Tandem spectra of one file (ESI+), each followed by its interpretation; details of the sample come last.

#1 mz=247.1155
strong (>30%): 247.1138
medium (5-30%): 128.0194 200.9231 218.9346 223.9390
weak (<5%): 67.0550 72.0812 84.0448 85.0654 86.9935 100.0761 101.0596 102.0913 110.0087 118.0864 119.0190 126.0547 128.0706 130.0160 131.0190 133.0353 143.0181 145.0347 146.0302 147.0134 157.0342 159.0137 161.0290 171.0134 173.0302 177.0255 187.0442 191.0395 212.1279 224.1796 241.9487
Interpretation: Small ions: 128.0706 C6H10NO2+, 118.0864 C5H12NO2+, 102.0913 C5H12NO+, 100.0761 C5H10NO+, 85.0654 C5H9O+, 84.0448 C4H6NO+, 72.0812 C4H10N+. Possible markers: 84.0448 (glutamate or glutamine fragment). Retention time: 1.0 min.

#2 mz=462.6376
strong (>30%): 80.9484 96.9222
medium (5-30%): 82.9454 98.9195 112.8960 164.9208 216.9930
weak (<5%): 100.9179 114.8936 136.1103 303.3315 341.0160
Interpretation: Reads as inorganic or metal-containing ion. (p = 0.65). Retention time: 0.7 min.

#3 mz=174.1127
strong (>30%): 100.0761 [C5H10NO+ (C3H6O2 lost)] 174.1126 [C8H16NO3+ precursor]
medium (5-30%): 80.9485 88.0760 [C4H10NO+ (C4H6O2 lost)]
weak (<5%): 58.0659 [C3H8N+ (C5H8O3 lost)] 70.0658 84.0449 84.0813 87.0445 98.0604 98.0968 114.0916 [C6H12NO+ (C2H4O2 lost)] 132.0811 156.1382
Interpretation: Ion C8H16NO3+, likely [M+H]+ of C8H15NO3; structure open. (p = 0.85). Retention time: 0.7 min.

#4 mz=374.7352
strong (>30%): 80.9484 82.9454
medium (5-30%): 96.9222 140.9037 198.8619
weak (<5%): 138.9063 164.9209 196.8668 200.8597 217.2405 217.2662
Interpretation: Reads as inorganic or metal-containing ion. (p = 0.80). Retention time: 0.7 min.

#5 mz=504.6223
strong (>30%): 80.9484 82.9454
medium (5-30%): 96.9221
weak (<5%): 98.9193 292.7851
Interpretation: Reads as inorganic or metal-containing ion. (p = 0.80). Retention time: 0.7 min.

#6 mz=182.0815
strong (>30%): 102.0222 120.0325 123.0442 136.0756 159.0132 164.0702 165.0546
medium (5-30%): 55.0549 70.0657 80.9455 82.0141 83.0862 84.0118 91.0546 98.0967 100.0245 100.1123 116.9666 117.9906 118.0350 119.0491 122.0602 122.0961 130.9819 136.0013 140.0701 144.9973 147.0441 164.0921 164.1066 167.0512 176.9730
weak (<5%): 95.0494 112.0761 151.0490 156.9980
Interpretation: Ion C9H12NO3+, likely [M+H]+ of C9H11NO3; structure open. Retention time: 0.8 min.

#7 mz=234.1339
strong (>30%): 99.0445 [C5H7O2+ (C5H13NO3 lost)] 111.0442 [C6H7O2+ (C4H13NO3 lost)] 210.9526
medium (5-30%): 59.0499 [C3H7O+ (C7H13NO4 lost)] 60.0450 [C2H6NO+ (C8H14O4 lost)] 68.9827 71.0497 [C4H7O+ (C6H13NO4 lost)] 75.0447 [C3H7O2+ (C7H13NO3 lost)] 83.0496 [C5H7O+ (C5H13NO4 lost)] 84.0446 [C4H6NO+ (C6H14O4 lost)] 86.0609 [C4H8NO+ (C6H12O4 lost)] 86.9931 97.0652 [C6H9O+ (C4H11NO4 lost)] 98.0603 [C5H8NO+ (C5H12O4 lost)] 100.0761 [C5H10NO+ (C5H10O4 lost)] 104.0196 105.0035 110.0605 [C6H8NO+ (C4H12O4 lost)] 113.0599 [C6H9O2+ (C4H11NO3 lost)] 120.0809 [C8H10N+ (C2H10O5 lost)] 125.0601 [C7H9O2+ (C3H11NO3 lost)] 128.0707 [C6H10NO2+ (C4H10O3 lost)] 140.0708 [C7H10NO2+ (C3H10O3 lost)] 142.0865 [C7H12NO2+ (C3H8O3 lost)] 143.0701 [C7H11O3+ (C3H9NO2 lost)] 152.0704 [C8H10NO2+ (C2H10O3 lost)] 162.0545 170.0811 [C8H12NO3+ (C2H8O2 lost)] 170.1792 182.9572 184.0976 [C9H14NO3+ (CH6O2 lost)] 188.0558 202.1060 207.0504 216.1389 224.1694
Interpretation: Tentative composition C10H20NO5+. This spectrum alone may not be enough to confirm it. (p = 0.64). Retention time: 1.1 min.

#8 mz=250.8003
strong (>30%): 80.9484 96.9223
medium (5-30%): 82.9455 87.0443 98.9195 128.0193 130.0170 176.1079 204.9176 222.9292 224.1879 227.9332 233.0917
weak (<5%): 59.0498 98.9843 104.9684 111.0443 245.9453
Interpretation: Reads as inorganic or metal-containing ion. (p = 0.80). Retention time: 0.7 min.

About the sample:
Source given for the study: environmental samples
MS platform: Q Exactive HF
Preparation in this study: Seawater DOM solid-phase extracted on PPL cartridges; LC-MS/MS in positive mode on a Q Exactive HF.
Extract: PPL solid-phase extraction
Method: LC-MS/MS positive mode, Q Exactive HF
Setting: incubation experiment E3
Material: seawater dissolved organic matter
Study: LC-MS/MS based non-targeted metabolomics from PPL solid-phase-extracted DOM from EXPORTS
